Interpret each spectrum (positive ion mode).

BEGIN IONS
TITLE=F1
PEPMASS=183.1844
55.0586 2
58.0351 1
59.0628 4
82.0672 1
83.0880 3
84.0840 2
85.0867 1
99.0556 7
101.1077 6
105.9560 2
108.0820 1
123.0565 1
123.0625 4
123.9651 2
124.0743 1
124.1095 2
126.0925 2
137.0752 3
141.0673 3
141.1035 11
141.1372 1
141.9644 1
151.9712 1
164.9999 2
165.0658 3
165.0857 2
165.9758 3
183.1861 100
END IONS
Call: Tentative composition C11H23N2+. This scan alone may not settle the call. It comes off at 692 s.

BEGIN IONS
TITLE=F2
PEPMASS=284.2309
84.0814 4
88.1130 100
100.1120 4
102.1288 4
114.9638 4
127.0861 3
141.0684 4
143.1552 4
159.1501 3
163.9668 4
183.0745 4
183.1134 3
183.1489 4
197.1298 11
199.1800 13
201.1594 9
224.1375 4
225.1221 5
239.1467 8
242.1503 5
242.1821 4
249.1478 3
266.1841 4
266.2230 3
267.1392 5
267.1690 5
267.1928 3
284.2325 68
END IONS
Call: Candidate ion formulas, none certain: C15H30N3O2+ (52% of fragment height). The first would be C15H29N3O2 as [M+H]+. Assuming C15H30N3O2+: main product ions: 201.1594 C10H21N2O2+, 199.1800 C11H23N2O+, 197.1298 C10H17N2O2+, 143.1552 C8H19N2+, 100.1120 C6H14N+, 88.1130 C5H14N+, 84.0814 C5H10N+. It comes off at 792 s.

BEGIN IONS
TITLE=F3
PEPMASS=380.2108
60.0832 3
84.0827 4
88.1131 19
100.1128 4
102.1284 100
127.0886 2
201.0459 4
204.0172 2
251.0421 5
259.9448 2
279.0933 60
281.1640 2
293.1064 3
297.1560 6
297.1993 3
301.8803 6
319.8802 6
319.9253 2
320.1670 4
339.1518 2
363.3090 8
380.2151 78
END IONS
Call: Low-mass fragments fit 102.1284 C6H16N+, 88.1131 C5H14N+. It comes off at 790 s.

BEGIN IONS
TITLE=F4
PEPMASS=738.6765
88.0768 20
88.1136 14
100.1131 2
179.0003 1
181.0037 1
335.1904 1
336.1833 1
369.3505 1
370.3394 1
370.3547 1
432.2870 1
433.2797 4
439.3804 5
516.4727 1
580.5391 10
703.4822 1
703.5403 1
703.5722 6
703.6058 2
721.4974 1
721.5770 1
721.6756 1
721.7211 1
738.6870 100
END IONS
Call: Low-mass fragments fit 100.1131 C6H14N+, 88.0768 C4H10NO+. It comes off at 657 s.

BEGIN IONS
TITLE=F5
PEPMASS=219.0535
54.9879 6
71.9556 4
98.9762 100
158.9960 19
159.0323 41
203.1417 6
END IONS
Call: Reads as metal adduct ion. (p = 0.60). It comes off at 664 s.

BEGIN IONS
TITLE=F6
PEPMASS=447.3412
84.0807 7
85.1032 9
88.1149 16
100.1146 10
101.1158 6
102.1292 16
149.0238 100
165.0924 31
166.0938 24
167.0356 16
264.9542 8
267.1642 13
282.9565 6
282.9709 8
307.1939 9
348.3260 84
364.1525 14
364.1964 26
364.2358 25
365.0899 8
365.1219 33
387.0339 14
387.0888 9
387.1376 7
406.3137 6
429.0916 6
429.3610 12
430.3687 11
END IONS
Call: Low-mass fragments fit 165.0924 C10H13O2+, 84.0807 C5H10N+. It comes off at 719 s.

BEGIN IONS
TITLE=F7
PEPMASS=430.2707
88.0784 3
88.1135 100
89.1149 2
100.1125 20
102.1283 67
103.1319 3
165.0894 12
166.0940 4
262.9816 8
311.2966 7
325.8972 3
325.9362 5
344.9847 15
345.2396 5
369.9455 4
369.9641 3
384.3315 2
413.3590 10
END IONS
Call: Low-mass fragments fit 102.1283 C6H16N+, 100.1125 C6H14N+. It comes off at 809 s.

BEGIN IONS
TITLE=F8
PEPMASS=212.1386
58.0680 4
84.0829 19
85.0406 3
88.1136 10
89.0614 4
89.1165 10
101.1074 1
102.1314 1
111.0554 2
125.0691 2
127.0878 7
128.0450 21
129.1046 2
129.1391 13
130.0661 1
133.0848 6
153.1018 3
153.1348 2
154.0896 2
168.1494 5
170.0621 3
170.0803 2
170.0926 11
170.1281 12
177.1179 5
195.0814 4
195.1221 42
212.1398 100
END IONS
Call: Losses from the precursor: C2H2O to 170.1281, C3H6 to 170.0926, CO2 to 168.1494. Low-mass fragments fit 129.1391 C7H17N2+, 127.0878 C6H11N2O+, 85.0406 C3H5N2O+. It comes off at 733 s.

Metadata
Source: Homo sapiens
This injection: method: reversed-phase LC-MS, positive mode, QTOF; treatment: peak exercise; material: plasma; clinical group: healthy control
Dataset: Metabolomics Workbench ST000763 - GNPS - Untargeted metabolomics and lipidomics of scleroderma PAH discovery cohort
